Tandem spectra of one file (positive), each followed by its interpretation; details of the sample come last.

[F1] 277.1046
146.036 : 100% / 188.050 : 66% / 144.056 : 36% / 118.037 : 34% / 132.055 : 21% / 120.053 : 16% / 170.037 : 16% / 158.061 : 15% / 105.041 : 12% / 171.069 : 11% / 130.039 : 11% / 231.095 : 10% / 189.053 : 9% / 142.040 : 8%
Probably not a sample metabolite as such: calcium adduct ion, CaC13H21N2S+. tR 107 s.

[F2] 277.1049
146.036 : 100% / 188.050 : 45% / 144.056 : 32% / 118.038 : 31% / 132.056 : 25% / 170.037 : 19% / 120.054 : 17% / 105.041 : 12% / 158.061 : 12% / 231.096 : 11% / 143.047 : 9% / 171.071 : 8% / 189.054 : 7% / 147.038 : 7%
Probably not a sample metabolite as such: calcium adduct ion, CaC13H21N2S+. tR 108 s.

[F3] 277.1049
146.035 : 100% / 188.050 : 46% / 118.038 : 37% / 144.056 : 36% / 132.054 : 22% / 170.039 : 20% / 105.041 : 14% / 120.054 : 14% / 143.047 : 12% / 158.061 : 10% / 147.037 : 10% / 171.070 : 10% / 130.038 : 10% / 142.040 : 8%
Probably not a sample metabolite as such: calcium adduct ion, CaC13H21N2S+. tR 110 s.

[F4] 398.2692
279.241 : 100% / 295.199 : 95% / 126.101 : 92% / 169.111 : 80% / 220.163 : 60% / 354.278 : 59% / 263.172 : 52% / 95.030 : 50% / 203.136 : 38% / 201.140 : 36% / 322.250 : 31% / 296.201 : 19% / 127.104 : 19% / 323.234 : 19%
Mass differences fit CO2 to 354.278. tR 112 s.

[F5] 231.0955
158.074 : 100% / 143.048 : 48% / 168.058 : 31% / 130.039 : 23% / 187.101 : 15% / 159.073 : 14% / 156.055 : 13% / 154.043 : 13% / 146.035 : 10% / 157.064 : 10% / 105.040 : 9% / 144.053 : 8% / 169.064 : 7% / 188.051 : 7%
Not annotated. tR 115 s.

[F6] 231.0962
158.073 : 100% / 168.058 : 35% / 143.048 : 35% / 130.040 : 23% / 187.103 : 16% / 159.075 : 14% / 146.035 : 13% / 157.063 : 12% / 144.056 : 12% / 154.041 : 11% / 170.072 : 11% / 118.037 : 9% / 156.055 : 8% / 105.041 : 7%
Unknown. tR 117 s.

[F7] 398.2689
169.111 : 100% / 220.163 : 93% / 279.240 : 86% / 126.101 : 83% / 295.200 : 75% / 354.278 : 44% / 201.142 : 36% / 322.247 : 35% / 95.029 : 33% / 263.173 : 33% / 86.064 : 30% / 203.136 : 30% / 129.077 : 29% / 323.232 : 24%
Mass differences fit CO2 to 354.278. tR 117 s.

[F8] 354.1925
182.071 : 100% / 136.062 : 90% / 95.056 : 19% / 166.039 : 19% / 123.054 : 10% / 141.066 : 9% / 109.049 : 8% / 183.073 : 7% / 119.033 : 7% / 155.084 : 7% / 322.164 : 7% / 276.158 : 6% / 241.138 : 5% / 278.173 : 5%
Fragments with one fitting formula: 141.066 C6H9N2O2+, 109.049 C3H9O4+. tR 118 s.

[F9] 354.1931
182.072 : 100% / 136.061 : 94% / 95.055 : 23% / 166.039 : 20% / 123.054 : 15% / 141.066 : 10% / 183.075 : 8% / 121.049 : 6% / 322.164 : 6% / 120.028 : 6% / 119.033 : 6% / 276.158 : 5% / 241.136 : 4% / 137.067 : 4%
No annotation. tR 119 s.

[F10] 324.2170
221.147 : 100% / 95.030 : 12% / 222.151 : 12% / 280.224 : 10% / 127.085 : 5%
Ion formula probably C18H30NO4+. A better scan would help confirm this. Some main peaks are unassigned, so the spectrum may be mixed. tR 137 s.

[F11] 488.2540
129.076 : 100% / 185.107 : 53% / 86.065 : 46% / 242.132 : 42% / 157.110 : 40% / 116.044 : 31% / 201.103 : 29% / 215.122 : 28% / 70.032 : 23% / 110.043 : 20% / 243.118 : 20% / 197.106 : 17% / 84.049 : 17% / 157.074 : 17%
Unknown. tR 138 s.

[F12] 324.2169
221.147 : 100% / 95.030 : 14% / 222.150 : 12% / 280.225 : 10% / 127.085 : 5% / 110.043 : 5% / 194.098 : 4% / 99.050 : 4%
Mass differences fit CO2 to 280.225. Ion formula probably C18H30NO4+. A better scan would help confirm this. Some main peaks are unassigned, so the spectrum may be mixed. tR 140 s.

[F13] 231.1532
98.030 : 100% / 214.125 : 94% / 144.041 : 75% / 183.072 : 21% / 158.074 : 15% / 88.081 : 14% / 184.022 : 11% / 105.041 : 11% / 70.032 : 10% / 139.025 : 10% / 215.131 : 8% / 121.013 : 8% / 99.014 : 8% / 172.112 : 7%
Mass differences fit NH3 to 214.125. tR 143 s.

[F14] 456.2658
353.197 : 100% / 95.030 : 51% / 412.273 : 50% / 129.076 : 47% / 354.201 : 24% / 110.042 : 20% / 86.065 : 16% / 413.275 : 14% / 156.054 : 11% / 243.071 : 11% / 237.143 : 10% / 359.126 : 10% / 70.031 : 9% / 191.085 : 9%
Mass differences fit CO2 to 412.273. tR 144 s.

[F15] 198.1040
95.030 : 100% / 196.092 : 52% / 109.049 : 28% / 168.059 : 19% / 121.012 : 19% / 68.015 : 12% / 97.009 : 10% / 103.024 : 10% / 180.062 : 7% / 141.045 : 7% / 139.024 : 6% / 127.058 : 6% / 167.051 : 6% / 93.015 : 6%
Fragments with one fitting formula: 141.045 C9H5N2+. tR 144 s.

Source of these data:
Organism: Chlorophyllum rachodes
MS platform: impact HD
Setting: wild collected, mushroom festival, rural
Extract: methanol
Material: mushroom fruiting body tissue
Dataset: Mount Pisgah Mushrooms 2019 Samples
